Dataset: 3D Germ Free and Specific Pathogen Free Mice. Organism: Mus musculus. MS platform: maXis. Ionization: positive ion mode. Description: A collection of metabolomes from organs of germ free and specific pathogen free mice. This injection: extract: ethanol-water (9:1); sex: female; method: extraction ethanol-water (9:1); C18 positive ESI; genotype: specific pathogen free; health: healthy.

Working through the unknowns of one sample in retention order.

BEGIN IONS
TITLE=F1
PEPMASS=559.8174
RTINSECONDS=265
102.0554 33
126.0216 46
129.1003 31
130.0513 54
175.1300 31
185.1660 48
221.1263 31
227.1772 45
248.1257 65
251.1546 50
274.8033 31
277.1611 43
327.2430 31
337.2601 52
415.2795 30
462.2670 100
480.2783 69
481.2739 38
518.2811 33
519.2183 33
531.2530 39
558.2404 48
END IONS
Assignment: Low-mass fragments fit 102.0554 C4H8NO2+. No formula scored well. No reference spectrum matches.

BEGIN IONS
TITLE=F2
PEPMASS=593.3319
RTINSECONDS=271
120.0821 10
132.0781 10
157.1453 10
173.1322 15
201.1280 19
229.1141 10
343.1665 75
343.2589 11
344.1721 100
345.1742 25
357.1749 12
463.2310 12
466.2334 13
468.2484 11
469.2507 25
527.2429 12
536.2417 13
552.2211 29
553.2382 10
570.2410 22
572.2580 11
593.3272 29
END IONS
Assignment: Best ion formula, uncertain: C33H45N4O6+. Confidence 0.65.
Chance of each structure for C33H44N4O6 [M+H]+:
- 0.47 Urobilinogen, CCC1=C(C)C(Cc2[nH]c(Cc3[nH]c(CC4NC(=O)C(C)=C4CC)c(C)c3CCC(=O)O)c(CCC(=O)O)c2C)NC1=O
- 0.53 not listed
Fragment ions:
- m/z 593.3272 C33H45N4O6+ (precursor)
- m/z 469.2507 C30H33N2O3+
- m/z 468.2484 C26H34N3O5+
- m/z 466.2334 C26H32N3O5+
- m/z 357.1749 C15H25N4O6+
- m/z 344.1721 C19H24N2O4+•
- m/z 343.2589 C18H35N2O4+
- m/z 343.1665 C19H23N2O4+
- m/z 229.1141 C5H17N4O6+
- m/z 201.1280 C14H17O+
- m/z 173.1322 C13H17+
- m/z 157.1453 C7H17N4+

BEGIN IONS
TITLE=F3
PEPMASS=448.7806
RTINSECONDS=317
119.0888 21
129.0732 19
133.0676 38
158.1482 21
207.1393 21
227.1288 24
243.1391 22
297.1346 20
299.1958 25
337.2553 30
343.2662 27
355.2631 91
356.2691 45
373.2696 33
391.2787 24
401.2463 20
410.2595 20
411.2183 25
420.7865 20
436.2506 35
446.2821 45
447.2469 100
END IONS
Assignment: Neutral losses: CO to 420.7865. No formula scored well. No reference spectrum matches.

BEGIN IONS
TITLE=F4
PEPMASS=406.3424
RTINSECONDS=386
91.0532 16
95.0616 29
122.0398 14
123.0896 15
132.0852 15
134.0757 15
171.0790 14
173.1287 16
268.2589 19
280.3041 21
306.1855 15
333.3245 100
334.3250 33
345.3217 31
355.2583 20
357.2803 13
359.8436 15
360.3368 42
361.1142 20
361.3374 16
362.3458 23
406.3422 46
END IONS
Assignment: Neutral losses: CH2O2 to 360.3368. Tentative formulas, best first: C24H44N3O2+ (32% of fragment height). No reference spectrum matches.

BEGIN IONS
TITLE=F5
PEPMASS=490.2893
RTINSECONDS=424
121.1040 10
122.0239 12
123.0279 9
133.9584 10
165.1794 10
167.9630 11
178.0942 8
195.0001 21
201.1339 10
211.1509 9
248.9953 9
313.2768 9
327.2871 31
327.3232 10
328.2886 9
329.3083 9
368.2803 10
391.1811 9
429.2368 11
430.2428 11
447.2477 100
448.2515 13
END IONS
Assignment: A weak lead: LPE 17:0, C22H46NO7P, [M+Na]+. Confidence 0.58.
Fragment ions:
- m/z 447.2477 C20H41NaO7P+
- m/z 429.2368 C20H39NaO6P+
- m/z 368.2803 C21H38NO4+
- m/z 122.0239 C6H4NO2+

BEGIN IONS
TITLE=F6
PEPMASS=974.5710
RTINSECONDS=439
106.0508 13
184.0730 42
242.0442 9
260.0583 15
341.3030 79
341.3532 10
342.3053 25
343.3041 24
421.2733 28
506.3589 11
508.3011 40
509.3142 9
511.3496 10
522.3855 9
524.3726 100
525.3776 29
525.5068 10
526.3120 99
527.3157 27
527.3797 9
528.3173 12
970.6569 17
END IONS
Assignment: Low-mass fragments fit 106.0508 C3H8NO3+. No formula scored well. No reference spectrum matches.

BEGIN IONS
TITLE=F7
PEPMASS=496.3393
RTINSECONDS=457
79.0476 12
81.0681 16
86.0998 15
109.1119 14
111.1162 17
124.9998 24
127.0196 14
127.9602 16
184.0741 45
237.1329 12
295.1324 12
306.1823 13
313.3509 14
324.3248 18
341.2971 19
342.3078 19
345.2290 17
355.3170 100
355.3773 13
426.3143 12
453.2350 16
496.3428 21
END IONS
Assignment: Best ion formula, uncertain: C24H51NO7P+.

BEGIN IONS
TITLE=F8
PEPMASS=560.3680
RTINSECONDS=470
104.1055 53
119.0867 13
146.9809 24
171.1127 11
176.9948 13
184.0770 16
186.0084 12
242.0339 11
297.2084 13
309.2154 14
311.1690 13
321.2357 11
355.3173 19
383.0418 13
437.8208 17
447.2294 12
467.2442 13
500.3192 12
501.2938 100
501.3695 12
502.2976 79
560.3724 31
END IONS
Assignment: A weak lead: LPC 19:0, C27H56NO7P, [M+Na]+.

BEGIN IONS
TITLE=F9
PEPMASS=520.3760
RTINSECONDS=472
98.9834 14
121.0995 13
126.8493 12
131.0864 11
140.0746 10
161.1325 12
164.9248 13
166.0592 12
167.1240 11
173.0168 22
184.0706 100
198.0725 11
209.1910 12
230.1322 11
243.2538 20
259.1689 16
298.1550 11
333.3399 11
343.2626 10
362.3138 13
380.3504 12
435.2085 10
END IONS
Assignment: Low-mass fragments fit 161.1325 C12H17+, 131.0864 C10H11+. No formula scored well. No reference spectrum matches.

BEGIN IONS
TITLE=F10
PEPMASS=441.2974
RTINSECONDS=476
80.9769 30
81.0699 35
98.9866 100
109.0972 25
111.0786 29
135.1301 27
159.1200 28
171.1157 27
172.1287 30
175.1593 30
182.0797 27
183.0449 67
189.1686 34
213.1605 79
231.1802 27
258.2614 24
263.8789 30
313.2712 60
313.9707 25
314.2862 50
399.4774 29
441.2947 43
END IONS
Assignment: Best ion formula, uncertain: C26H42NaO4+. Some main peaks are unassigned, so the spectrum may be mixed.

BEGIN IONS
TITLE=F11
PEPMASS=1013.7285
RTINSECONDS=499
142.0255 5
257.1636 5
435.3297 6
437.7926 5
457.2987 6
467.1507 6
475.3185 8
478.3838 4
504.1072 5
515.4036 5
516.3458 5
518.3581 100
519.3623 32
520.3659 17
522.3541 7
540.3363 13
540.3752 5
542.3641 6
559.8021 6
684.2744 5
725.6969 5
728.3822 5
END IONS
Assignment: A weak lead: LPE O-20:0, C25H54NO6P, [2M+Na]+. This ion alone may not settle the call. Confidence 0.64.

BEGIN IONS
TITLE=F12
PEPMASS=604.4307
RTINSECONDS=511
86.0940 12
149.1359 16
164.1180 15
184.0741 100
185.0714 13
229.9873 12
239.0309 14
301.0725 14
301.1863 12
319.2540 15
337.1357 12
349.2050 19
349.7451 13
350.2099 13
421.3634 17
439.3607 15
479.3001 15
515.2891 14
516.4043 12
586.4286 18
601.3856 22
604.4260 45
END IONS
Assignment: A weak lead: PC O-24:2, C32H62NO7P, [M+H]+.

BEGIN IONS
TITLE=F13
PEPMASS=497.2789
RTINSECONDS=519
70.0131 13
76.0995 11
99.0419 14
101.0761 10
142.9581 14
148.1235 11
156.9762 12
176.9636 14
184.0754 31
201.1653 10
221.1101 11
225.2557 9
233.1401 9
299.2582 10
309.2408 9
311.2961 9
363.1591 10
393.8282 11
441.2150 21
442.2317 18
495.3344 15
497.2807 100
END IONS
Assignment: Neutral losses: C4H8 to 441.2150. No formula scored well. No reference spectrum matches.

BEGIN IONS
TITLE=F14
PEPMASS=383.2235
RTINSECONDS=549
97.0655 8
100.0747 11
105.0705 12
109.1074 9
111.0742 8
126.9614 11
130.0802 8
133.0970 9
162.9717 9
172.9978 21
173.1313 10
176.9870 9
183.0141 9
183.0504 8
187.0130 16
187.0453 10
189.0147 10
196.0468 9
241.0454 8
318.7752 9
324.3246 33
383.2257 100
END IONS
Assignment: Low-mass fragments fit 133.0970 C5H13N2O2+, 105.0705 C8H9+, 97.0655 C6H9O+. No formula scored well. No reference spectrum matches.

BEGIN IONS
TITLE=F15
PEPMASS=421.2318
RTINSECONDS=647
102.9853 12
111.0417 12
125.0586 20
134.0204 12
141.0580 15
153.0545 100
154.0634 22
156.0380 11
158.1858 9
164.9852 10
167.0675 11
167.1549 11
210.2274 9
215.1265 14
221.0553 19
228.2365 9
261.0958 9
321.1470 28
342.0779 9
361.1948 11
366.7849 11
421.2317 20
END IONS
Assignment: Low-mass fragments fit 167.1549 C10H19N2+. No formula scored well. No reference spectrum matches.
